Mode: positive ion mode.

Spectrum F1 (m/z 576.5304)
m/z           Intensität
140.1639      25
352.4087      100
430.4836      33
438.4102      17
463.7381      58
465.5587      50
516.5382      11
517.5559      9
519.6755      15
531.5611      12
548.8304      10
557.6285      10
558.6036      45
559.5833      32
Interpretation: Reads as inorganic or metal-containing ion. Retention 18.1 min.

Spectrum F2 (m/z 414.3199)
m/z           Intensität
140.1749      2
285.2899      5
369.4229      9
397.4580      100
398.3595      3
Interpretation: Tentative composition C23H44NO5+. A better scan would help confirm this. Some main peaks are unassigned, so the spectrum may be mixed. Retention 18.1 min.

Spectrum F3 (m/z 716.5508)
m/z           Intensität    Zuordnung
97.1013       6             C7H13+
111.1171      3
117.0911      13            C6H13O2+
131.0702      4             C6H11O3+
133.0860      96            C6H13O3+
140.1435      100
177.1122      27            C8H17O4+
184.0735      4
215.1280      4             C11H19O4+
465.3425      5
562.4809      4
577.4673      15
603.4749      4
604.4805      17            C33H66NO8+
Interpretation: Tentative composition C36H78NO12+. Retention 18.1 min.

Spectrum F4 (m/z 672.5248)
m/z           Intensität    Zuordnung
97.1013       7             C7H13+
111.1172      4             C8H15+
116.0707      2
117.0911      12            C6H13O2+
125.1326      2
131.0705      5             C6H11O3+
133.0860      100           C6H13O3+
140.1432      6
177.1121      30            C8H17O4+
215.1286      3
221.1383      3
241.2174      2
241.2523      2
285.2781      3
Interpretation: Tentatively CCCCCCCCCCCCCCOCCOCCOCCOCCOCCOCCOCCOCCOCCOCCO or a related isomer (C34H70O11, [M+NH4]+). Likely class: Organooxygen compounds. Retention 18.2 min.
Possible structures for C34H70O11 [M+NH4]+ (probability): CCCCCCCCCCCCCCOCCOCCOCCOCCOCCOCCOCCOCCOCCOCCO (30%); other (70%)

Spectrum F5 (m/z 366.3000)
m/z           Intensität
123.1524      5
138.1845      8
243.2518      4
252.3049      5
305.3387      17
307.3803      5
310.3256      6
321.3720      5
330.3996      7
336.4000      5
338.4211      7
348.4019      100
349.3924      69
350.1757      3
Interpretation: Ion formula C22H40NO3+; adduct and structure open. A better scan would help confirm this. Some main peaks are unassigned, so the spectrum may be mixed. Retention 18.2 min.

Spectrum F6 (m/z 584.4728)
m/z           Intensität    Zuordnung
97.1013       6             C7H13+
99.1169       2
103.0391      13            C4H7O3+
111.1170      5             C8H15+
117.0911      10            C6H13O2+
131.0702      3
133.0860      100           C6H13O3+
177.1120      28            C8H17O4+
221.1380      4
227.2005      56            C14H27O2+
241.2521      2
285.2787      5             C18H37O2+
327.2018      2
371.2269      3
Interpretation: Tentatively CCCCCCCCCCCCCCOCCOCCOCCOCCOCCOCCOCCOCCO or a related isomer (C30H62O9, [M+NH4]+). Likely class: Organooxygen compounds. Retention 18.2 min.
Possible structures for C30H62O9 [M+NH4]+ (probability): CCCCCCCCCCCCCCOCCOCCOCCOCCOCCOCCOCCOCCO (34%); other (66%)

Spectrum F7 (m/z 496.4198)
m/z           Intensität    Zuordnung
97.1013       6             C7H13+
99.1168       2
100.1122      15
111.1170      4
117.0912      5             C6H13O2+
133.0860      100
151.0966      2
177.1121      27
184.0732      5
195.1227      5             C8H19O5+
239.1488      5             C10H23O6+
283.1752      16            C12H27O7+
285.2786      4
479.3947      5             C26H55O7+ (NH3 lost)
Interpretation: Tentatively 3,6,9,12,15,18-Hexaoxadotriacontan-1-ol, CCCCCCCCCCCCCCOCCOCCOCCOCCOCCOCCO or a related isomer (C26H54O7, [M+NH4]+). Likely class: Organooxygen compounds. Retention 18.3 min.
Possible structures for C26H54O7 [M+NH4]+ (probability): 3,6,9,12,15,18-Hexaoxadotriacontan-1-ol, CCCCCCCCCCCCCCOCCOCCOCCOCCOCCOCCO (25%); CCCCCCCCCCCCC(C)OCCOCCOCCOCCOCCOCCO (in silico) (7%); other (68%)

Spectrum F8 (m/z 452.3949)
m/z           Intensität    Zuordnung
95.0859       9             C7H11+
100.1123      8
109.1012      12            C8H13+
123.1172      14            C9H15+
133.0859      100
140.1070      15
140.1434      9
145.1225      8             C8H17O2+
155.0698      13            C8H11O3+
163.1328      17            C8H19O3+
177.1116      16
226.1802      25            C13H24NO2+
239.1484      12            C10H23O6+
435.2622      12
Interpretation: Ion formula C24H54NO6+; adduct and structure open. Likely class: Organooxygen compounds. A better scan would help confirm this. Retention 18.3 min.

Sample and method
Source: Homo sapiens
MS platform: LTQ Orbitrap Velos
Run details: material: primary human airway epithelial cells; treatment: icMERS-CoV infection; method: lipidomics LC-MS/MS positive mode, HSS T3 column, LTQ Orbitrap Velos; time: 12 h
Dataset: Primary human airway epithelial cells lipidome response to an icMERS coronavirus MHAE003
